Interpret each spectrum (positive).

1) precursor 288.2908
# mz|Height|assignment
102.091|40|C5H12NO+
120.101|119|C5H14NO2+
184.175|8|
212.236|19|C14H30N+ (loss of C3H8O2)
214.251|96|C14H32N+ (loss of C3H6O2)
215.254|10|
240.233|21|C15H30NO+ (loss of C2H8O)
241.235|46|
288.290|1000|C17H38NO2+ (precursor)
-> Tentatively 2,3-dihydroxypropyl-dodecyl-dimethylazanium, CCCCCCCCCCCC[N+](C)(C)CC(O)CO or a related isomer (C17H38NO2, [M]+). RT = 361 s.
Structure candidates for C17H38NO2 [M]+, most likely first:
  2,3-dihydroxypropyl-dodecyl-dimethylazanium, CCCCCCCCCCCC[N+](C)(C)CC(O)CO (66%)
  other (34%)

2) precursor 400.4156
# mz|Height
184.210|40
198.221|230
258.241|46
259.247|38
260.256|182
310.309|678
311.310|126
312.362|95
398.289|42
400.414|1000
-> Tentative composition C25H54NO2+. RT = 496 s

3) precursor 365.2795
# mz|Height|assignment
126.053|90|C4H9NNaO2+
128.071|67|C6H10NO2+
156.137|67|C9H18NO+
166.123|172|C10H16NO+
182.190|1000|C12H24N+
183.192|132|
240.231|560|C15H30NO+
241.236|126|
262.213|241|
307.271|479|
308.275|59|
-> Likely Lauramidopropyl betaine, CCCCCCCCCCCC(=O)NCCC[N+](C)(C)CC(=O)[O-] or a close isomer (C19H38N2O3, [M+Na]+). Likely class: Carboxylic acids and derivatives. RT = 355 s.
Structure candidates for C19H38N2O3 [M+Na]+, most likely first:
  Lauramidopropyl betaine, CCCCCCCCCCCC(=O)NCCC[N+](C)(C)CC(=O)[O-] (77%)
  other (23%)

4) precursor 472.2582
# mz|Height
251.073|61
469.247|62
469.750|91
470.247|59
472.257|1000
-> Tentative composition C29H34N3O3+. RT = 248 s

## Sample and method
Organism listed for the study: Homo sapiens
Acquired on: maXis
Preparation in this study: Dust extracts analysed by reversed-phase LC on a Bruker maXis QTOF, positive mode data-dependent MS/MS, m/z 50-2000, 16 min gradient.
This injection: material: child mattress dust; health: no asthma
Data set: Mattress Dust
